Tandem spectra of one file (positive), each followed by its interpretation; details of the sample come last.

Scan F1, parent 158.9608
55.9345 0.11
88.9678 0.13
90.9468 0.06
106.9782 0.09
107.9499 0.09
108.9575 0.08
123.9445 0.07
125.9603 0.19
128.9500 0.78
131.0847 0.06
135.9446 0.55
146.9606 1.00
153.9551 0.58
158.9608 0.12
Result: Likely inorganic or metal-containing ion. tR 1.1 min.

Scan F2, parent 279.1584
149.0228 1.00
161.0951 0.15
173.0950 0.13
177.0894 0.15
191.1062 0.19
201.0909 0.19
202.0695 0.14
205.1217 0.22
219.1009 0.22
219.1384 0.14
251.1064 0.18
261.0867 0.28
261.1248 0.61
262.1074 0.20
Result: Ion C16H23O4+, likely [M+H]+ of C16H22O4; structure open. Class: Benzene and substituted derivatives. tR 1.2 min.
Structure candidates for C16H22O4 [M+H]+, most likely first: Octyl hydrogen phthalate, CCCCCCCCOC(=O)c1ccccc1C(=O)O, p=9% | Diisobutyl phthalate, CC(C)COC(=O)c1ccccc1C(=O)OCC(C)C, p=5% | Dibutyl phthalate, CCCCOC(=O)c1ccccc1C(=O)OCCCC, p=4% | something else, p=82%
Assigned peaks: 149.0228 C8H5O3+ | 161.0951 C11H13O+ | 173.0950 C12H13O+ | 177.0894 C11H13O2+ | 191.1062 C12H15O2+ (loss of C4H8O2) | 201.0909 C13H13O2+ (loss of C3H10O2) | 205.1217 C13H17O2+ (loss of C3H6O2) | 219.1009 C13H15O3+ (loss of C3H8O)

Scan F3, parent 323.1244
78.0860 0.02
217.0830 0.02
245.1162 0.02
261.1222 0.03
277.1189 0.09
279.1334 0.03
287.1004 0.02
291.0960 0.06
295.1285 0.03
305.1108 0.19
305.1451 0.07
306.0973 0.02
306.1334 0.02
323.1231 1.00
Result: Ion formula C15H19N2O6+; adduct and structure open. tR 1.2 min.

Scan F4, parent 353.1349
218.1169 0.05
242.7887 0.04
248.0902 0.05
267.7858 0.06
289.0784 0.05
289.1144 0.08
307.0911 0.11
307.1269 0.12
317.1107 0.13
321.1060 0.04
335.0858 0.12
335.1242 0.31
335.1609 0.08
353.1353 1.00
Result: Mass differences fit H2O to 335.1242. tR 1.2 min.

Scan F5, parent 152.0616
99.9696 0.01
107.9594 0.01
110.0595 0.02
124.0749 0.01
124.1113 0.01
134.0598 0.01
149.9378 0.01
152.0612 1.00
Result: Unknown. tR 1.2 min.

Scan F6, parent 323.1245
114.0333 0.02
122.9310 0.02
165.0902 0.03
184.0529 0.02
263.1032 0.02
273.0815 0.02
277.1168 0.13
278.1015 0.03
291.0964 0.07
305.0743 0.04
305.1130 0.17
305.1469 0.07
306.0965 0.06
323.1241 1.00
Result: Mass differences fit NH3 to 306.0965, H2O to 305.1130, CH3NO to 278.1015, C2H4O2 to 263.1032. tR 1.2 min.

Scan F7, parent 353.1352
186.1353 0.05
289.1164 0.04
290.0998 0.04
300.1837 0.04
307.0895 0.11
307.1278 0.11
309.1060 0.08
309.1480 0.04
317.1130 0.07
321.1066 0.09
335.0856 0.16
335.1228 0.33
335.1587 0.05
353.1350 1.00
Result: Mass differences fit H2O to 335.1228, 2 H2O to 317.1130. tR 1.3 min.

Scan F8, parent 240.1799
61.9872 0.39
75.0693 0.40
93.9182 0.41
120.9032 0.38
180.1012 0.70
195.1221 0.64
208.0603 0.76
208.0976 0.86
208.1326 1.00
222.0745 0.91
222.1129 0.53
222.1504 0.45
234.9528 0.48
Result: Tentative composition C10H26NO5+. This scan alone may not settle the call. tR 1.3 min.

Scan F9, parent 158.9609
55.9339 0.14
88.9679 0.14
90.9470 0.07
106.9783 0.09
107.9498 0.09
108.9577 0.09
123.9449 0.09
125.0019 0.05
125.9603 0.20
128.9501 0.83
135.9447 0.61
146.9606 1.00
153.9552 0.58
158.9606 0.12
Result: Likely inorganic or metal-containing ion. tR 1.3 min.

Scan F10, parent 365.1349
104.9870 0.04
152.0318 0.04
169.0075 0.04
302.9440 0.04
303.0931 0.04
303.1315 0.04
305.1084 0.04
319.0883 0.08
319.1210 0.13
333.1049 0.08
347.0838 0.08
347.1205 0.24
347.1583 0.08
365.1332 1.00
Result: Tentative composition C20H22NaO5+. This ion alone may not settle the call. tR 1.3 min.

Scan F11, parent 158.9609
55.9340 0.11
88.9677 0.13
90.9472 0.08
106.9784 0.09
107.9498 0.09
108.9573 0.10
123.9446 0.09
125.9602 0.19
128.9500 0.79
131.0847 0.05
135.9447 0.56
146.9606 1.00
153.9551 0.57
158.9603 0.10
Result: Likely inorganic or metal-containing ion. tR 1.3 min.

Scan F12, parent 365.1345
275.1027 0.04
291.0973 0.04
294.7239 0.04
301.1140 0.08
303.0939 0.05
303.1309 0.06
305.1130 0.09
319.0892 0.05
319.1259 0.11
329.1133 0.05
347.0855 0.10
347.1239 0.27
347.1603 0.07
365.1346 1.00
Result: Likely metal adduct ion. tR 1.3 min.

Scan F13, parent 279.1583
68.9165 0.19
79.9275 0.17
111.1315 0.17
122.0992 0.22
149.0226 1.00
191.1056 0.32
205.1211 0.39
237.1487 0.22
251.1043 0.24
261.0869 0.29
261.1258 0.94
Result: Ion C16H23O4+, likely [M+H]+ of C16H22O4; structure open. tR 1.4 min.

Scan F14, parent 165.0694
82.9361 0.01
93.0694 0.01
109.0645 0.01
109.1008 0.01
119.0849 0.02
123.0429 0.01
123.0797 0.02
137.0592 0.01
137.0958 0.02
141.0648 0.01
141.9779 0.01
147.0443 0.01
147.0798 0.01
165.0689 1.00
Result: No annotation. tR 1.4 min.

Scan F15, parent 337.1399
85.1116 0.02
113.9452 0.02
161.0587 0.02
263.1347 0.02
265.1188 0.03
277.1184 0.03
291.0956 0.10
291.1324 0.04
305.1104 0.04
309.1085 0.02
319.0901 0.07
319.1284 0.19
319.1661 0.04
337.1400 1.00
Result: Mass differences fit H2O to 319.1284, C2H4 to 309.1085, C2H4O2 to 277.1184. tR 1.4 min.

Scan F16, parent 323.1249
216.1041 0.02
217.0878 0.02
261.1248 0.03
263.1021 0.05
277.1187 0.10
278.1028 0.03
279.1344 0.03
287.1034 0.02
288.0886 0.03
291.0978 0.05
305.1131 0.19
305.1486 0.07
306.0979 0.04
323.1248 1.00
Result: Mass differences fit NH3 to 306.0979, H2O to 305.1131, CH4O to 291.0978, CH2O2 to 277.1187. tR 1.4 min.

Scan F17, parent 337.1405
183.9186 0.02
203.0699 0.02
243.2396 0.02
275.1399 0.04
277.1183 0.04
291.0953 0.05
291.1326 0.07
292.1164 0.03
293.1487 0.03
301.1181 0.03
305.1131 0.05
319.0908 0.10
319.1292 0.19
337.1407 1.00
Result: Mass differences fit H2O to 319.1292, CH4O to 305.1131, 2 H2O to 301.1181, C2H4O2 to 277.1183. tR 1.4 min.

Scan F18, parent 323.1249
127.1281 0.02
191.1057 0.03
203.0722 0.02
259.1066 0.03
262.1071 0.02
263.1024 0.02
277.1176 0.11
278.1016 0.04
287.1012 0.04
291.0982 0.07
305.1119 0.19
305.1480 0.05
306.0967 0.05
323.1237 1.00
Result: Mass differences fit NH3 to 306.0967, CH4O to 291.0982, C2H4O2 to 263.1024. tR 1.5 min.

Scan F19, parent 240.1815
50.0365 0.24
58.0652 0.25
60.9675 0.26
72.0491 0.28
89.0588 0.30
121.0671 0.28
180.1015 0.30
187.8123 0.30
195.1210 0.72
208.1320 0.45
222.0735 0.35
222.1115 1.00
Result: No confident match or formula. tR 1.5 min.

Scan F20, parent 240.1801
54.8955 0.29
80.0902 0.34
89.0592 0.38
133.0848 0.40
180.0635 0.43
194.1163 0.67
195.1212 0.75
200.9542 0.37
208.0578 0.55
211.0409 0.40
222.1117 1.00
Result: Ion formula C10H26NO5+; adduct and structure open. This scan alone may not settle the call. tR 1.5 min.

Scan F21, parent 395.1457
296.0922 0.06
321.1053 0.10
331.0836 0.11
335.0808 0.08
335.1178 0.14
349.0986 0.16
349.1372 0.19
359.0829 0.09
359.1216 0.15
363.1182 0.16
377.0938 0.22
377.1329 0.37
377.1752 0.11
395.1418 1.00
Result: Likely metal adduct ion. tR 1.5 min.

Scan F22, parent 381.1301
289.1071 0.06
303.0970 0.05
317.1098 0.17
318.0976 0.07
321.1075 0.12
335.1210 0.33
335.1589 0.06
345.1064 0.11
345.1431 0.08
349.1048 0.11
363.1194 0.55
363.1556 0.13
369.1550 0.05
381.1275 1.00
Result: Tentative composition C20H22NaO6+. tR 1.5 min.

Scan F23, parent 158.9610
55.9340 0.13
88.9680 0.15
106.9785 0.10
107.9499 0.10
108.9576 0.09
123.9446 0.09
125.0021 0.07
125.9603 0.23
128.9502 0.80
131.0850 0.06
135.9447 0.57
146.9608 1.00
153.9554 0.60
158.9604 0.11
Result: Likely inorganic or metal-containing ion. tR 1.5 min.

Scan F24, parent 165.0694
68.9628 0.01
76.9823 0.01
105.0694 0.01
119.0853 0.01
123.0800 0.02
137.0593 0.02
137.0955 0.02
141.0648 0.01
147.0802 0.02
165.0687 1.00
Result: Unknown. tR 1.5 min.

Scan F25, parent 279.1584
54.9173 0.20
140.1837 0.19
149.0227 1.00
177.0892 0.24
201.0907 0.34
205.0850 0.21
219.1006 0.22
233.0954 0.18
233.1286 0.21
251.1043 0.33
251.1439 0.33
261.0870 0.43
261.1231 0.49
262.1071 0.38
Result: Tentatively Dibutyl phthalate, CCCCOC(=O)c1ccccc1C(=O)OCCCC or a related isomer (C16H22O4, [M+H]+). tR 1.6 min.

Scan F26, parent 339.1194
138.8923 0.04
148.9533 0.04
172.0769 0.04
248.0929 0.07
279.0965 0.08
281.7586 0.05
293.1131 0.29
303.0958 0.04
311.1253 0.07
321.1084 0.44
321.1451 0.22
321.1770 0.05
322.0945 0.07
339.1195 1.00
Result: Mass differences fit H2O to 321.1084, CH2O2 to 293.1131. tR 1.6 min.

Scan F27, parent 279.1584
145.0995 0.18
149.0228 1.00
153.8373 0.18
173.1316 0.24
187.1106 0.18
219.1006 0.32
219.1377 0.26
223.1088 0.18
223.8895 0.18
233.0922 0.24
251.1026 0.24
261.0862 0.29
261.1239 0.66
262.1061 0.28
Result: Ion C16H23O4+, likely [M+H]+ of C16H22O4; structure open. tR 1.6 min.

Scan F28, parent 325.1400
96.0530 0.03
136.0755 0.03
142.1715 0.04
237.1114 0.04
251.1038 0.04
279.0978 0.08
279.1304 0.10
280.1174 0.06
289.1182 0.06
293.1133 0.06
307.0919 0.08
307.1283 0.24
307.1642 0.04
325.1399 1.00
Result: Mass differences fit H2O to 307.1283, 2 H2O to 289.1182, CH3NO to 280.1174, C2H6O to 279.0978. Fragments with one fitting formula: 136.0755 C8H10NO+. tR 1.6 min.

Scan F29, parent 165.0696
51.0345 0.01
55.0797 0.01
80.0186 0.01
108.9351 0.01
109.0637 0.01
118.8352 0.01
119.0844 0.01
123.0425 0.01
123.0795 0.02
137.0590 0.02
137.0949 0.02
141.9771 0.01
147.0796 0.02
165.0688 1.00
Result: Not annotated. tR 1.7 min.

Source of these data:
Source given for the study: environmental samples
Acquired on: Q Exactive
Study design: Deep (>500 m) Pacific Ocean seawater samples from several sites were analysed for refractory dissolved organic matter by untargeted mass spectrometry. The design is descriptive across sampling sites, with blanks and standards as controls.
Sample metadata: setting: Station M, Pacific, deep water (>500 m); material: deep seawater dissolved organic matter
Project: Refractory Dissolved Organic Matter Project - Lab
Keywords: dissolved organic matter
